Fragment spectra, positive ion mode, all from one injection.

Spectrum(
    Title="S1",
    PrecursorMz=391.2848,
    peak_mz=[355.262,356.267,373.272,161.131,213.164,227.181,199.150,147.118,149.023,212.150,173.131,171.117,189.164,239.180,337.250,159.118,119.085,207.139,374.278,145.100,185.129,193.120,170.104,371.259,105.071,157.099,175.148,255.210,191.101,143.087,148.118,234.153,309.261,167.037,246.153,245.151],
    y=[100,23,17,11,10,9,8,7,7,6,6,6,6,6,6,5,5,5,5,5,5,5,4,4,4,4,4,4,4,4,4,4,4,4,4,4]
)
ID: [M+H-H2O]+ of C24H40O5; probably cholic acid, CC(CCC(=O)O)C1CCC2C3C(O)CC4CC(O)CCC4(C)C3CC(O)C12C or a near isomer. Confidence 0.75. Retention time: 6.4 min.
Candidates, with the chance of each: cholic acid, CC(CCC(=O)O)C1CCC2C3C(O)CC4CC(O)CCC4(C)C3CC(O)C12C as [M+H-H2O]+ (18%); CC(CCC(=O)O)C1CCC2C3CCC4CC(O)CCC4(C)C34OC4CC12C as [M+H]+ (4%); 3beta-Hydroxy-11-oxo-5beta-cholan-24-oic Acid, CC(CCC(=O)O)C1CCC2C3CCC4CC(O)CCC4(C)C3C(=O)CC12C as [M+H]+ (4%); CC(CCC(=O)O)C1CCC2C3C(O)CC4CC(O)CCC4(C)C3C(O)CC12C as [M+H-H2O]+ (4%); 3alpha,12alpha,15alpha-Trihydroxy-5beta-cholan-24-oic Acid, CC(CCC(=O)O)C1CC(O)C2C3CCC4CC(O)CCC4(C)C3CC(O)C12C as [M+H-H2O]+ (4%); none of these (66%)
Peak assignments: 119.085 C9H11+; 145.100 C11H13+; 149.023 C8H5O3+; 171.117 C13H15+; 173.131 C13H17+; 175.148 C13H19+; 189.164 C14H21+; 213.164 C16H21+; 255.210 C19H27+; 337.250 C24H33O+ (loss of 3 H2O); 355.262 C24H35O2+ (loss of 2 H2O); 373.272 C24H37O3+ (loss of H2O)

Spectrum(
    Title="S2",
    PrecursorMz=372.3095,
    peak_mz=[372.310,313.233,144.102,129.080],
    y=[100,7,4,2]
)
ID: Ion formula probably C21H42NO4+. Retention time: 7.7 min.

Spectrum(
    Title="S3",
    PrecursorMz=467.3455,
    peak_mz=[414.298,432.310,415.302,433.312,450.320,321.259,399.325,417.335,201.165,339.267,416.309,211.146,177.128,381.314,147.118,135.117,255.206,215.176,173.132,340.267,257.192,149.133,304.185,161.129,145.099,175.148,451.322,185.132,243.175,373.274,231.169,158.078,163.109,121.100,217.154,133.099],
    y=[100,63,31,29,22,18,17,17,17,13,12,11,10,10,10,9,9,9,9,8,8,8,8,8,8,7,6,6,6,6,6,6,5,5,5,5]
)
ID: Ion formula probably C26H47N2O5+. This ion alone may not settle the call. Confidence 0.63. Retention time: 6.5 min.
Peak assignments: 121.100 C9H13+; 135.117 C10H15+; 149.133 C11H17+; 161.129 C7H17N2O2+; 173.132 C13H17+; 175.148 C13H19+; 177.128 C12H17O+; 185.132 C14H17+; 201.165 C15H21+; 215.176 C11H23N2O2+; 217.154 C10H21N2O3+; 231.169 C11H23N2O3+; 243.175 C17H23O+; 255.206 C14H27N2O2+; 321.259 C24H33+; 339.267 C24H35O+; 373.274 C24H37O3+ (loss of C2H10N2O2); 414.298 C26H40NO3+ (loss of 2 H2O + NH3); 432.310 C26H42NO4+ (loss of H2O + NH3); 450.320 C26H44NO5+ (loss of NH3)

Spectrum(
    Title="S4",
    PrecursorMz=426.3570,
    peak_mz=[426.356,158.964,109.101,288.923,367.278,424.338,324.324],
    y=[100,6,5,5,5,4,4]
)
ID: Ion formula probably C25H48NO4+. A better scan would help confirm this. Retention time: 8.7 min.

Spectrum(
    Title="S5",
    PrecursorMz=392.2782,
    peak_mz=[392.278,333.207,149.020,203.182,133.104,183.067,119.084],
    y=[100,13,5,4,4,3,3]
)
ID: Ion formula probably C21H39NNaO4+. A better scan would help confirm this. Retention time: 7.3 min.

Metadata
Organism: Homo sapiens
MS platform: maXis
Study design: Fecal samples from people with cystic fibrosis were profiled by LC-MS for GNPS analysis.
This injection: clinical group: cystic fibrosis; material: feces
Study: CF Fecal study
